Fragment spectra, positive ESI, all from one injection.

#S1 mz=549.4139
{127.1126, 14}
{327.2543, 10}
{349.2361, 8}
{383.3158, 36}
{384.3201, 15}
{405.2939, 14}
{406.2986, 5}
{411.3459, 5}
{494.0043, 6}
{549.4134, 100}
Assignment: Ion formula probably C31H58NaO6+. Retention 11.2 min.
Peak formulas, by exact mass: 127.1126 C8H15O+; 349.2361 C19H34NaO4+; 383.3158 C23H43O4+; 549.4134 precursor

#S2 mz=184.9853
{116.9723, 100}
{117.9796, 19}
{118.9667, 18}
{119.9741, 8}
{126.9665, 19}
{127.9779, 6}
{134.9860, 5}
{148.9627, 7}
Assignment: Reads as inorganic or metal-containing ion. Retention 11.2 min.

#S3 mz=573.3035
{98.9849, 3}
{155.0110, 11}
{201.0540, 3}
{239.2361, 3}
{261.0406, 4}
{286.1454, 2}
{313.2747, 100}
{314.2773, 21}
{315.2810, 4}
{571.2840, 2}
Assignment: Likely the lipid LPI 16:0 (C25H49O12P, [M+H]+). Retention 6.8 min.
Peak formulas, by exact mass: 155.0110 C3H8O5P+; 313.2747 C19H37O3+

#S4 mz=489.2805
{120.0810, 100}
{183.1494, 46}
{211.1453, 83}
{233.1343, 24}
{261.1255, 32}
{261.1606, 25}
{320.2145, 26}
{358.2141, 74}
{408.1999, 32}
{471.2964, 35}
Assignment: Small ions: 120.0810 C8H10N+. Possible markers: 120.0810 (phenylalanine immonium). Retention 6.7 min.

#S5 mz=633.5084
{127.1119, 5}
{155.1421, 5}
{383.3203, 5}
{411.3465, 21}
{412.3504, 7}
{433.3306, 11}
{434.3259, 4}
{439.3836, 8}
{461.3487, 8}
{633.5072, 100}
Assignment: Ion C37H70NaO6+, likely [M+Na]+ of C37H70O6; structure open. Retention 13.1 min.

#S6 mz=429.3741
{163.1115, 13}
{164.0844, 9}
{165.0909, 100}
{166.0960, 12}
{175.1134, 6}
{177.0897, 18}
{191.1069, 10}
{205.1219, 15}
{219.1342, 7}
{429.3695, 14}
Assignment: Ion formula C29H49O2+; adduct and structure open. This scan alone may not settle the call. Retention 10.0 min.
Peak formulas, by exact mass: 163.1115 C11H15O+; 165.0909 C10H13O2+; 191.1069 C12H15O2+; 205.1219 C13H17O2+; 429.3695 precursor

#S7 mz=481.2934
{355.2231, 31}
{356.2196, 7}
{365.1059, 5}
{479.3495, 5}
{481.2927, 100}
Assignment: Ion formula probably C28H42NaO5+. This scan alone may not settle the call. Retention 8.5 min.

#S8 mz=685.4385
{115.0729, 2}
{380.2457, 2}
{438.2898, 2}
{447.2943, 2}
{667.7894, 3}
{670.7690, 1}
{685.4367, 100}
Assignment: Ion formula probably C42H63NaO4P+. This ion alone may not settle the call. Retention 11.7 min.

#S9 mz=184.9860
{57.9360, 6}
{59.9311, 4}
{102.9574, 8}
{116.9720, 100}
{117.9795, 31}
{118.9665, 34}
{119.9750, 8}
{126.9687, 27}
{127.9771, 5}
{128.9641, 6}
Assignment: Reads as inorganic or metal-containing ion. Retention 11.8 min.

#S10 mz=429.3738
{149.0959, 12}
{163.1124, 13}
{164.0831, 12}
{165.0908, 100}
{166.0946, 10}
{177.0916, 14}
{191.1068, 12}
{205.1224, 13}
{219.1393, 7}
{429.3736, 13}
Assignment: Ion C29H49O2+, likely [M+H]+ of C29H48O2; structure open. Retention 10.6 min.
Candidates for C29H48O2 [M+H]+, with the chance of each: C=C(C)CCCC(C)CCCC(C)CCCC1(C)CCc2c(C)c(O)c(C)c(C)c2O1: 0.30; C=C(C)C(CCC(C)CCCC(C)C)CCC1(C)CCc2c(C)c(O)c(C)c(C)c2O1: 0.03; none of these: 0.67
Peak formulas, by exact mass: 149.0959 C10H13O+; 163.1124 C11H15O+; 164.0831 C10H12O2+•; 165.0908 C10H13O2+; 177.0916 C11H13O2+; 191.1068 C12H15O2+; 205.1224 C13H17O2+; 429.3736 precursor

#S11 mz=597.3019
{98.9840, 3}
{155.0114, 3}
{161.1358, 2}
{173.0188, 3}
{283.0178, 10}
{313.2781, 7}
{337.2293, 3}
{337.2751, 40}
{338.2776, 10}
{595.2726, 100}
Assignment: Ion formula probably C27H50O12P+. This scan alone may not settle the call. Some main peaks are unassigned, so the spectrum may be mixed. Retention 6.6 min.

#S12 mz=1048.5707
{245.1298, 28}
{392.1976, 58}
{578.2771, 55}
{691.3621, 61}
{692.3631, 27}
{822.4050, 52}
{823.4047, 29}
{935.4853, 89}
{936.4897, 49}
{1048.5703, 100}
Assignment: [M+H]+ of C57H77N9O8S; a weak lead is CCC(C)C1NC(=O)C(Cc2c[nH]c3ccccc23)NC(=O)C(Cc2ccccc2)NC(=O)C(Cc2ccccc2)NC(=O)C2CCCN2C(=O)C(CC(C)C)NC(=O)C(CC(C)C)NC(=O)C(CCSC)NC1=O or something close to it. Retention 7.8 min.
Candidates for C57H77N9O8S [M+H]+, with the chance of each: CCC(C)C1NC(=O)C(Cc2c[nH]c3ccccc23)NC(=O)C(Cc2ccccc2)NC(=O)C(Cc2ccccc2)NC(=O)C2CCCN2C(=O)C(CC(C)C)NC(=O)C(CC(C)C)NC(=O)C(CCSC)NC1=O: 0.18; CCC(C)C1NC(=O)C(Cc2c[nH]c3ccccc23)NC(=O)C(Cc2ccccc2)NC(=O)C(Cc2ccccc2)NC(=O)C2CCCN2C(=O)C(C(C)CC)NC(=O)C(C(C)CC)NC(=O)C(CCSC)NC1=O (in silico): 0.08; none of these: 0.74
Peak formulas, by exact mass: 822.4050 C49H60NO8S+; 935.4853 C51H67N8O7S+; 936.4897 C51H68N8O7S+•; 1048.5703 precursor

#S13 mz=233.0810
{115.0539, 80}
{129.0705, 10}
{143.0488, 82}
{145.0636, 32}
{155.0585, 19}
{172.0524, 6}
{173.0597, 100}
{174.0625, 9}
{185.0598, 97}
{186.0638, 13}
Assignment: Ion C13H13O4+, likely [M+H]+ of C13H12O4; structure open. Retention 6.3 min.
Candidates, with the chance of each: Samin, OC1OCC2C(c3ccc4c(c3)OCO4)OCC12 as [M+H-H2O]+: 0.08; O=C1CC(C=Cc2ccc3c(c2)OCO3)CO1 as [M+H]+ (in silico): 0.04; 5-(1,3-benzodioxol-5-yl)-3-methylpenta-2,4-dienoic acid, CC(C=Cc1ccc2c(c1)OCO2)=CC(=O)O as [M+H]+: 0.04; none of these: 0.84
Peak formulas, by exact mass: 115.0539 C9H7+; 129.0705 C10H9+; 143.0488 C10H7O+ (loss of C3H6O3); 173.0597 C11H9O2+ (loss of C2H4O2); 185.0598 C12H9O2+ (loss of CH4O2)

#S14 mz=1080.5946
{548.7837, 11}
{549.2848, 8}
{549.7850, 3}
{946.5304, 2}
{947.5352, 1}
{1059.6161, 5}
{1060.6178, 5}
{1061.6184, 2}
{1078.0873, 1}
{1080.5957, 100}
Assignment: Ion formula probably C56H83N9NaO9S+. This ion alone may not settle the call. Retention 7.4 min.

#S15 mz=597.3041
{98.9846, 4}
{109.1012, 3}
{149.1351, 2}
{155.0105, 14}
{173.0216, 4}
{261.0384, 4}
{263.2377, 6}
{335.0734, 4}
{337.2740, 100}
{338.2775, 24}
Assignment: A weak lead: LPI 18:2, C27H49O12P, [M+H]+. Retention 6.6 min.
Peak formulas, by exact mass: 98.9846 H4O4P+; 155.0105 C3H8O5P+; 173.0216 C3H10O6P+; 263.2377 C18H31O+; 335.0734 C9H20O11P+; 337.2740 C21H37O3+

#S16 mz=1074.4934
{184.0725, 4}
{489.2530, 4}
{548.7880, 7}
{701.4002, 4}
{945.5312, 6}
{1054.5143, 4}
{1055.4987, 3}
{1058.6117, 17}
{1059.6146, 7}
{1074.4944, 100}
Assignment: Ion formula C55H73N9NaO8S2+; adduct and structure open. This ion alone may not settle the call. Retention 7.5 min.

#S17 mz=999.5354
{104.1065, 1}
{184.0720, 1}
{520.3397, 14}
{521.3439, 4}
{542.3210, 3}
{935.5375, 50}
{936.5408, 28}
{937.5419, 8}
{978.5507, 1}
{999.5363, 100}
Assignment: Ion formula probably C51H76N8NaO9S+. Retention 6.8 min.
Candidates for C51H76N8O9S [M+Na]+, with the chance of each: CCC(C)C1N=C(O)C(Cc2ccccc2)N=C(O)C(CC(C)C)N=C(O)C2CCCN2C(=O)C(Cc2ccccc2)N=C(O)C(C(C)C)N=C(O)C(CC(C)C)N=C(O)C(CC[S+](C)[O-])N=C1O: 0.11; none of these: 0.89

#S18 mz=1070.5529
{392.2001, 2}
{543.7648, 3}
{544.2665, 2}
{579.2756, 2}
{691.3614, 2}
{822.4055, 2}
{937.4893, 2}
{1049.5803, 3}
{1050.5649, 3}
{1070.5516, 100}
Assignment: Ion formula probably C57H77N9NaO8S+. This ion alone may not settle the call. Retention 7.9 min.

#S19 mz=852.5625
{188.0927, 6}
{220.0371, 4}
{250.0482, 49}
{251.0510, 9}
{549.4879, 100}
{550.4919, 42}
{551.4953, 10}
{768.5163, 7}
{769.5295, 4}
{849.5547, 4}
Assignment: Ion formula probably C43H83NO13P+. This ion alone may not settle the call. Retention 10.5 min.
Peak formulas, by exact mass: 188.0927 C8H14NO4+; 220.0371 C7H11NO5P+; 250.0482 C8H13NO6P+; 549.4879 C35H65O4+; 768.5163 C42H75NO9P+ (loss of CH8O4)

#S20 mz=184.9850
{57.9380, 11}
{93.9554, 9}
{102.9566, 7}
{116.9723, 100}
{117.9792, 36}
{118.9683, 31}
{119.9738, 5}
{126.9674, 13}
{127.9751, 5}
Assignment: Reads as inorganic or metal-containing ion. Retention 12.3 min.

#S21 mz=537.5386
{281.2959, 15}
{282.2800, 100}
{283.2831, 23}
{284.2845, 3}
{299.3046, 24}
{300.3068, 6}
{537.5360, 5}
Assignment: [M+H]+ of C34H68N2O2; a weak lead is N-[2-(hexadecanoylamino)ethyl]hexadecanamide, CCCCCCCCCCCCCCCC(=O)NCCNC(=O)CCCCCCCCCCCCCCC or something close to it. Class: Fatty Acyls. Retention 11.9 min.
Candidates for C34H68N2O2 [M+H]+, with the chance of each: N-[2-(hexadecanoylamino)ethyl]hexadecanamide, CCCCCCCCCCCCCCCC(=O)NCCNC(=O)CCCCCCCCCCCCCCC: 0.68; none of these: 0.32
Peak formulas, by exact mass: 281.2959 C18H37N2+; 282.2800 C18H36NO+; 537.5360 precursor

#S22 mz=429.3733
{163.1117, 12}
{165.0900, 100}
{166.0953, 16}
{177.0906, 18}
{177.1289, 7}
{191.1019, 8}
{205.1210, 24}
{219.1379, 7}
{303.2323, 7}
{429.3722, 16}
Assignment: Ion formula C29H49O2+; adduct and structure open. This scan alone may not settle the call. Retention 13.2 min.

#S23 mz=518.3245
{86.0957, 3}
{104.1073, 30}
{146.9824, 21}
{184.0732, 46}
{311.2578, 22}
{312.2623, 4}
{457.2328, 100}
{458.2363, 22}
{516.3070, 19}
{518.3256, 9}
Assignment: Ion C26H49NO7P+, likely [M+H]+ of C26H48NO7P; structure open. Some main peaks are unassigned, so the spectrum may be mixed. Retention 6.6 min.

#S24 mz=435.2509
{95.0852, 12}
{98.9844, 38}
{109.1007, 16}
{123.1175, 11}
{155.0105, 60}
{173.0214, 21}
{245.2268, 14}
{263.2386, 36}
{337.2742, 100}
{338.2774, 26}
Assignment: A weak lead: LPA 18:2, C21H39O7P, [M+H]+. Retention 7.1 min.
Peak formulas, by exact mass: 95.0852 C7H11+; 98.9844 H4O4P+; 109.1007 C8H13+; 123.1175 C9H15+; 155.0105 C3H8O5P+; 173.0214 C3H10O6P+; 245.2268 C18H29+; 337.2742 C21H37O3+ (loss of H3PO4)

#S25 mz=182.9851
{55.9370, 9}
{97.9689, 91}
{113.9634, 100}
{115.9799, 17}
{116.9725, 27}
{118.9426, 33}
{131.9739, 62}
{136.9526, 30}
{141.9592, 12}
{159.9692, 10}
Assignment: Reads as inorganic or metal-containing ion. Retention 13.4 min.

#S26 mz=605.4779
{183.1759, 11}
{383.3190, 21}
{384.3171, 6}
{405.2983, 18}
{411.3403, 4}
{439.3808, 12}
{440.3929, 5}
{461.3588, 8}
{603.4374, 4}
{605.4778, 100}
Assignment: Ion formula probably C35H66NaO6+. This scan alone may not settle the call. Retention 12.3 min.

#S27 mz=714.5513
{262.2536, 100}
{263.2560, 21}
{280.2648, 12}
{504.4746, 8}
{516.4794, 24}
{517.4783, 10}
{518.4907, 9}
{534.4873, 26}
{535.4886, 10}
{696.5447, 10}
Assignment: A weak lead: HexCer 34:2;O3, C40H75NO9, [M+H]+. Retention 9.9 min.
Peak formulas, by exact mass: 262.2536 C18H32N+; 516.4794 C34H62NO2+; 517.4783 C38H61+; 534.4873 C34H64NO3+

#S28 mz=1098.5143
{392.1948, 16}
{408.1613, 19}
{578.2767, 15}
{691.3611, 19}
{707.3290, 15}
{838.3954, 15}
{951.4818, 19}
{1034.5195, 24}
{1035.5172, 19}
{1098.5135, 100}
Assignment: Ion formula C56H76N9O10S2+; adduct and structure open. Retention 6.2 min.

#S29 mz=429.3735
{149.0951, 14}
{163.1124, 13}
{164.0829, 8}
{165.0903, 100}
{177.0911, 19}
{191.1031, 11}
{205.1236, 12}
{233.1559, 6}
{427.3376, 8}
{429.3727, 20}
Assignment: Ion formula C29H49O2+; adduct and structure open. This scan alone may not settle the call. Retention 11.1 min.
Candidates for C29H48O2 [M+H]+, with the chance of each: C=C(C)CCCC(C)CCCC(C)CCCC1(C)CCc2c(C)c(O)c(C)c(C)c2O1: 0.30; C=C(C)C(CCC(C)CCCC(C)C)CCC1(C)CCc2c(C)c(O)c(C)c(C)c2O1: 0.03; none of these: 0.67
Peak formulas, by exact mass: 163.1124 C11H15O+; 165.0903 C10H13O2+; 177.0911 C11H13O2+; 429.3727 precursor

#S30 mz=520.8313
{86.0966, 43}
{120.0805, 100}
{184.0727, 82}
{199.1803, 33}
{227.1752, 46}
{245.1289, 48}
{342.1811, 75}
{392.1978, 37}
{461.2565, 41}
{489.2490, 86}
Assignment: Small ions: 120.0805 C8H10N+, 86.0966 C5H12N+. Possible markers: 120.0805 (phenylalanine immonium). Retention 7.6 min.

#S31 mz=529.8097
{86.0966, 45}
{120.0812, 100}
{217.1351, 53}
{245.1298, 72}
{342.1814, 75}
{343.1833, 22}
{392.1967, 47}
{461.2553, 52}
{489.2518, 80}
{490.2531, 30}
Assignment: Small ions: 120.0812 C8H10N+, 86.0966 C5H12N+. Possible markers: 120.0812 (phenylalanine immonium), 86.0966 (leucine or isoleucine immonium). Retention 7.4 min.

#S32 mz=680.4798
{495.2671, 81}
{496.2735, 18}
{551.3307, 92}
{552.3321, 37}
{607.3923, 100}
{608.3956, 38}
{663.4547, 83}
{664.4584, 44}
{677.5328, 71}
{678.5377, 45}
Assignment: [M+NH4]+ of C42H63O4P, probably Tris(2,4-di-tert-butylphenyl)phosphate, CC(C)(C)c1ccc(OP(=O)(Oc2ccc(C(C)(C)C)cc2C(C)(C)C)Oc2ccc(C(C)(C)C)cc2C(C)(C)C)c(C(C)(C)C)c1. Retention 11.8 min.

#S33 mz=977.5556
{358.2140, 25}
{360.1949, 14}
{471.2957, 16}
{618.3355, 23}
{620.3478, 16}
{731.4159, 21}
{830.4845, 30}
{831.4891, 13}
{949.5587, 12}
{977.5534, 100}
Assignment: [M+H]+ of C51H76N8O9S; a weak lead is Cyclolinopeptide E, CCC(C)C1NC(=O)C(Cc2ccccc2)NC(=O)C(C(C)CC)NC(=O)C2CCCN2C(=O)C(Cc2ccccc2)NC(=O)C(C(C)C)NC(=O)C(C(C)CC)NC(=O)C(CC[S+](C)[O-])NC1=O or something close to it. Retention 6.8 min.
Candidates for C51H76N8O9S [M+H]+, with the chance of each: CCC(C)C1N=C(O)C(Cc2ccccc2)N=C(O)C(CC(C)C)N=C(O)C2CCCN2C(=O)C(Cc2ccccc2)N=C(O)C(C(C)C)N=C(O)C(CC(C)C)N=C(O)C(CC[S+](C)[O-])N=C1O: 0.30; Cyclolinopeptide E, CCC(C)C1NC(=O)C(Cc2ccccc2)NC(=O)C(C(C)CC)NC(=O)C2CCCN2C(=O)C(Cc2ccccc2)NC(=O)C(C(C)C)NC(=O)C(C(C)CC)NC(=O)C(CC[S+](C)[O-])NC1=O: 0.10; none of these: 0.60
Peak formulas, by exact mass: 618.3355 C36H48N3O4S+; 949.5587 C50H77N8O8S+ (loss of CO); 977.5534 precursor

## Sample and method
Source given for the study: food metagenome
Instrument: maXis
Study design: Global FoodOmics survey of thousands of food and beverage samples, ethanol-extracted and profiled by untargeted LC-MS/MS. It includes a cider fermentation time series of apple juice and skin sampled over fermentation days across orchards and apple varieties.
Method: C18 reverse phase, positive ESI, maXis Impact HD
Extract: ethanol-water
Material: food
Dataset: GFOP - Food - Plate1-26;28
